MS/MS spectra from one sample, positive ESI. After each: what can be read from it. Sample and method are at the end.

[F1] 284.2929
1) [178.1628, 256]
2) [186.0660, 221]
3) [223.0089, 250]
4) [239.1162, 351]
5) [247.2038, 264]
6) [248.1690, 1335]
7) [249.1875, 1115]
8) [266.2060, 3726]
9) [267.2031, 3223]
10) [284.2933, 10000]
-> Tentative composition C18H38NO+. This scan alone may not settle the call. It comes off at 4 s.

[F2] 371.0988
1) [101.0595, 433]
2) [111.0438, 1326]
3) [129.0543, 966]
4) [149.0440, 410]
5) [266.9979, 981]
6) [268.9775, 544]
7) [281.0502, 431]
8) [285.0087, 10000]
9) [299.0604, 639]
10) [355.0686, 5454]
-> Low-mass fragments fit 129.0543 C6H9O3+, 111.0438 C6H7O2+. It comes off at 5 s.

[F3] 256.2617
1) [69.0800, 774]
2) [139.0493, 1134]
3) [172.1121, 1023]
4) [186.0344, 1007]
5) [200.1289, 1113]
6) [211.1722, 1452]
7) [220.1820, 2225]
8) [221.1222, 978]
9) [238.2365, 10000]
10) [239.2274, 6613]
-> Tentative composition C16H34NO+. This scan alone may not settle the call. Much of the strong signal is not assigned to this ion. It comes off at 7 s.

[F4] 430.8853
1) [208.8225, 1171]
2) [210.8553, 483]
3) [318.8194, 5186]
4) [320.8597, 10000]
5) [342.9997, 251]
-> Likely inorganic or metal-containing ion. Estimated probability 0.65. It comes off at 8 s.

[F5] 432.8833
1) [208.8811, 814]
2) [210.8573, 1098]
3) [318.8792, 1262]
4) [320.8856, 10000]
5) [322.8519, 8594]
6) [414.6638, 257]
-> Likely inorganic or metal-containing ion. This scan alone may not settle the call. Estimated probability 0.78. It comes off at 11 s.

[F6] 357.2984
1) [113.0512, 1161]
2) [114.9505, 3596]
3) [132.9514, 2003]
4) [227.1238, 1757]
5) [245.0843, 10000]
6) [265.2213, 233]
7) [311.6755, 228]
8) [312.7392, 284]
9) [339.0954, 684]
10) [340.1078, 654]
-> Tentative composition C21H41O4+. This scan alone may not settle the call. Much of the strong signal is not assigned to this ion. It comes off at 12 s.

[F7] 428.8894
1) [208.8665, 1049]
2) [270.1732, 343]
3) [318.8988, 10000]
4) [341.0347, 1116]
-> Likely inorganic or metal-containing ion. This scan alone may not settle the call. Estimated probability 0.78. It comes off at 15 s.

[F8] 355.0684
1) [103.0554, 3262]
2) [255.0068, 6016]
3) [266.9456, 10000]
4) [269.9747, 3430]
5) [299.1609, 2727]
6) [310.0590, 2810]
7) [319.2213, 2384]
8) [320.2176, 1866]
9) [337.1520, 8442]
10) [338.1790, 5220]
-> Likely siloxane background ion. This scan alone may not settle the call. Estimated probability 0.93. It comes off at 16 s.

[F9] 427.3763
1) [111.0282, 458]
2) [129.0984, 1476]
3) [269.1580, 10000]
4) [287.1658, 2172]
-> The ion is C26H51O4+. This scan alone may not settle the call. Much of the strong signal is not assigned to this ion. It comes off at 17 s.

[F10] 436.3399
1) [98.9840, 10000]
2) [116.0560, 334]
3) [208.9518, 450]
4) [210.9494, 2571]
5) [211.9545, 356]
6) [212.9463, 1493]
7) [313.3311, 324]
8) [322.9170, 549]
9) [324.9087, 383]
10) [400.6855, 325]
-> Tentative composition C26H46NO4+. This scan alone may not settle the call. Much of the strong signal is not assigned to this ion. It comes off at 18 s.

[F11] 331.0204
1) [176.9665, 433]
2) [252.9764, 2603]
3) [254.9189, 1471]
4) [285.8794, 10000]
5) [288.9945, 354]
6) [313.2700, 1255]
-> Likely inorganic or metal-containing ion. This scan alone may not settle the call. Estimated probability 0.78. It comes off at 21 s.

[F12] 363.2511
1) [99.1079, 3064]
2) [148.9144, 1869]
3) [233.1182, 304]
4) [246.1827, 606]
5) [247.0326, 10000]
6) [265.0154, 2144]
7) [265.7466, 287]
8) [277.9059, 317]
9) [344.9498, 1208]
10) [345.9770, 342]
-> Tentative composition C22H35O4+. This scan alone may not settle the call. Much of the strong signal is not assigned to this ion. It comes off at 23 s.

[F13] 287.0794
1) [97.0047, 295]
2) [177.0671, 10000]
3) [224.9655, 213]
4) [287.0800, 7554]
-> Tentative composition C9H21O6P2+. Estimated probability 0.67. It comes off at 23 s.
Chance of each structure for C9H20O6P2 [M+H]+: CCC1(COP(C)(=O)OC)COP(C)(=O)OC1: 29% | other: 71%
Peaks: 177.0671: C7H14O3P+ loss of C2H7O3P | 287.0800: C9H21O6P2+ (precursor)

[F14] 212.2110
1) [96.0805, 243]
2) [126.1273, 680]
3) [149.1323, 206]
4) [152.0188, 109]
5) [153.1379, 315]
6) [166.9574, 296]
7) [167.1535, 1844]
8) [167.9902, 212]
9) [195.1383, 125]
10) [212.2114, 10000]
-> Tentative composition C12H26N3+. This scan alone may not settle the call. Estimated probability 0.69. It comes off at 25 s.
Peaks: 96.0805: C6H10N+ loss of C6H16N2 | 126.1273: C8H16N+ loss of C4H10N2 | 153.1379: C9H17N2+ loss of C3H9N | 167.1535: C10H19N2+ loss of C2H7N | 212.2114: C12H26N3+ (precursor)

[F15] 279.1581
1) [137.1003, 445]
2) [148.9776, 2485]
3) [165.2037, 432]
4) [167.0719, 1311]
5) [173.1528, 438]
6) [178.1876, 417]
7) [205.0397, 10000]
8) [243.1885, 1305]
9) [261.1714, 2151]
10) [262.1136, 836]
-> The ion is C16H23O4+. This scan alone may not settle the call. Much of the strong signal is not assigned to this ion. It comes off at 31 s.

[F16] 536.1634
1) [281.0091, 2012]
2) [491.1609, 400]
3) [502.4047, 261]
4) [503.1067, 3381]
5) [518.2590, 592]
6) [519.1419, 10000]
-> Likely siloxane background ion. This scan alone may not settle the call. Estimated probability 0.93. It comes off at 32 s.

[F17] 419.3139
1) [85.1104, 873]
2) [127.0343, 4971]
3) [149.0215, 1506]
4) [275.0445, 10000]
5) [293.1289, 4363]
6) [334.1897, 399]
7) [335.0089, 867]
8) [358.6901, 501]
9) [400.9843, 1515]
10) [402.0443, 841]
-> Tentative composition C26H43O4+. This scan alone may not settle the call. Much of the strong signal is not assigned to this ion. It comes off at 35 s.

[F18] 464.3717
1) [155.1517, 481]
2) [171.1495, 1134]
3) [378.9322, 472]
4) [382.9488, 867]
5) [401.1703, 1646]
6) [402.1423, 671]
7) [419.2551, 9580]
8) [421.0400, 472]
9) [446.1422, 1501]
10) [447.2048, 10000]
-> Tentative composition C28H50NO4+. This scan alone may not settle the call. Much of the strong signal is not assigned to this ion. It comes off at 41 s.

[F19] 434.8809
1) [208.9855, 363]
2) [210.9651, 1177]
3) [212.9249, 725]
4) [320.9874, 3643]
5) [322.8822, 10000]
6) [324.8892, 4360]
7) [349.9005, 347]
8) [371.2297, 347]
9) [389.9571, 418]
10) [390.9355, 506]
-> Likely inorganic or metal-containing ion. Estimated probability 0.65. It comes off at 49 s.

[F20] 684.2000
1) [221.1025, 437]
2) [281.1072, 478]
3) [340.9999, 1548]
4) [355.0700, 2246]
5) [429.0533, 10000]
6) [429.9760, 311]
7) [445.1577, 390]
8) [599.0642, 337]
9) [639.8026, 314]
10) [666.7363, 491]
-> Likely siloxane background ion. This scan alone may not settle the call. Estimated probability 0.93. It comes off at 51 s.

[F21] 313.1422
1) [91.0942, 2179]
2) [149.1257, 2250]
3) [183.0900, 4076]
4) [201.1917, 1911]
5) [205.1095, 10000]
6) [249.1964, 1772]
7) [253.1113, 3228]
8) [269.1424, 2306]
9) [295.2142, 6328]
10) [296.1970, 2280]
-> Tentative composition C19H21O4+. This scan alone may not settle the call. It comes off at 53 s.

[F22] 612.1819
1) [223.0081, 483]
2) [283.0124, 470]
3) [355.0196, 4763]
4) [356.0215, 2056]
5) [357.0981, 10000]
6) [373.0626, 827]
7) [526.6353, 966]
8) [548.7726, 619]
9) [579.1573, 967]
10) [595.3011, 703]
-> Likely siloxane background ion. This scan alone may not settle the call. Estimated probability 0.93. It comes off at 57 s.

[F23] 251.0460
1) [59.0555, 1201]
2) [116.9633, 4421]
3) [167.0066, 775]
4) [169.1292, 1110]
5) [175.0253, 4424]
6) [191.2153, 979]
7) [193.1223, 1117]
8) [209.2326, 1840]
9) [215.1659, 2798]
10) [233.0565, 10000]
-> Likely inorganic or metal-containing ion. This scan alone may not settle the call. Estimated probability 0.78. It comes off at 59 s.

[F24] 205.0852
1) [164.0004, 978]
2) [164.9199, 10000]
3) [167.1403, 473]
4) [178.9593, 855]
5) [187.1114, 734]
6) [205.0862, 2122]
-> Likely inorganic or metal-containing ion. This scan alone may not settle the call. Estimated probability 0.78. It comes off at 59 s.

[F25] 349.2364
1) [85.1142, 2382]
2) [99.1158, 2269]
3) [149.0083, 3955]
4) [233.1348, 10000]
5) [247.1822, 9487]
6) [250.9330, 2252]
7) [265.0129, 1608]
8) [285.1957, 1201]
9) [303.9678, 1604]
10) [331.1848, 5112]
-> Tentative composition C21H33O4+. This scan alone may not settle the call. Much of the strong signal is not assigned to this ion. It comes off at 62 s.

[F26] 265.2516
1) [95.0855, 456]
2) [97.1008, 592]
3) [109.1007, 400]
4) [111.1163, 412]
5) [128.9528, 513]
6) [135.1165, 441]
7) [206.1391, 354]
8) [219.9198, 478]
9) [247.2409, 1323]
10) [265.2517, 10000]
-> Likely formula C18H34O2 ([M+H-H2O]+, ion C18H33O+). Estimated probability 0.88. It comes off at 63 s.
Peaks: 95.0855: C7H11+ loss of C11H22O | 97.1008: C7H13+ loss of C11H20O | 109.1007: C8H13+ loss of C10H20O | 111.1163: C8H15+ loss of C10H18O | 135.1165: C10H15+ loss of C8H18O | 247.2409: C18H31+ loss of H2O | 265.2517: C18H33O+ (precursor)

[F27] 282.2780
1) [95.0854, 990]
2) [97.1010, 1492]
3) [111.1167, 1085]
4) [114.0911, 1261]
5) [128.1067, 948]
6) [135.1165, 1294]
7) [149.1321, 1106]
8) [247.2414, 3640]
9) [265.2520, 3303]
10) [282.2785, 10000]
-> Tentatively the lipid FA 18:1 amide (C18H35NO, [M+H]+). Estimated probability 0.50. It comes off at 65 s.
Peaks: 95.0854: C7H11+ loss of C11H25NO | 97.1010: C7H13+ loss of C11H23NO | 111.1167: C8H15+ loss of C10H21NO | 114.0911: C6H12NO+ loss of C12H24 | 128.1067: C7H14NO+ loss of C11H22 | 135.1165: C10H15+ loss of C8H21NO | 149.1321: C11H17+ loss of C7H19NO | 247.2414: C18H31+ loss of H2O + NH3 | 265.2520: C18H33O+ loss of NH3 | 282.2785: C18H36NO+ (precursor)

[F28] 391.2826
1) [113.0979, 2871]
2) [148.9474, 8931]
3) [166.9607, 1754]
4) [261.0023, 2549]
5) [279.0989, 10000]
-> Tentative composition C24H39O4+. This scan alone may not settle the call. Much of the strong signal is not assigned to this ion. It comes off at 68 s.

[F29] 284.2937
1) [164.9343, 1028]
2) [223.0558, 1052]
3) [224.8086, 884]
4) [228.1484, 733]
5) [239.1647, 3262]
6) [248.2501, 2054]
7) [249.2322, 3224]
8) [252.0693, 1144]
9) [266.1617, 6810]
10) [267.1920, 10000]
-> Tentative composition C18H38NO+. It comes off at 69 s.

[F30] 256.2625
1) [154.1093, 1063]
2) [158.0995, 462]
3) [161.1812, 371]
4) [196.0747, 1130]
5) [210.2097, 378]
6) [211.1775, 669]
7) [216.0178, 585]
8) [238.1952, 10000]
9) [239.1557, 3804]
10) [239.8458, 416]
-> Tentative composition C16H34NO+. Much of the strong signal is not assigned to this ion. It comes off at 70 s.

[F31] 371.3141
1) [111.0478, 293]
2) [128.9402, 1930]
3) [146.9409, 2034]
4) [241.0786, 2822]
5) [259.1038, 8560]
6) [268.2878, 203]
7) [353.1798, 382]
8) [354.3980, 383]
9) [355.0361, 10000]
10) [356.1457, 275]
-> The ion is C22H43O4+. This scan alone may not settle the call. Much of the strong signal is not assigned to this ion. It comes off at 73 s.

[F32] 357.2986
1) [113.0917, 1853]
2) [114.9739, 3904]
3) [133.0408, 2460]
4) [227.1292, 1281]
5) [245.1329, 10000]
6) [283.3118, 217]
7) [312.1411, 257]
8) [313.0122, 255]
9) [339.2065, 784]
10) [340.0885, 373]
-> The ion is C21H41O4+. This scan alone may not settle the call. Much of the strong signal is not assigned to this ion. It comes off at 76 s.

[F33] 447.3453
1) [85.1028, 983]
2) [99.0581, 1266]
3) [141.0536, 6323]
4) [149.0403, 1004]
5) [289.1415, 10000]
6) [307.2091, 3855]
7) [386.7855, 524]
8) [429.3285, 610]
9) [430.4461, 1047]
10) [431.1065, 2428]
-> Tentative composition C28H47O4+. This scan alone may not settle the call. Much of the strong signal is not assigned to this ion. It comes off at 77 s.

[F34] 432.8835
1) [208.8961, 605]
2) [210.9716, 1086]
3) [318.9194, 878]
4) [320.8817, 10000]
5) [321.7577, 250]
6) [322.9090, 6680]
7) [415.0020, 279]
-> Likely inorganic or metal-containing ion. This scan alone may not settle the call. Estimated probability 0.78. It comes off at 78 s.

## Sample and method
Source: Mus musculus
Instrument: LTQ Orbitrap Velos
Preparation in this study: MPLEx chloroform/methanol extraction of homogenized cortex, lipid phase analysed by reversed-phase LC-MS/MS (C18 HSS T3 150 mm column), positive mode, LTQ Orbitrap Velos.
Time: 1 days
Treatment: West Nile virus E218A mutant
Strain: C57BL/6J
Extract: MPLEx chloroform/methanol, lipid phase
Material: brain cortex
Method: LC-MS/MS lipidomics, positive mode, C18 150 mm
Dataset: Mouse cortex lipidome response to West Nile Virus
Keywords: omics, lipidomics, WNV
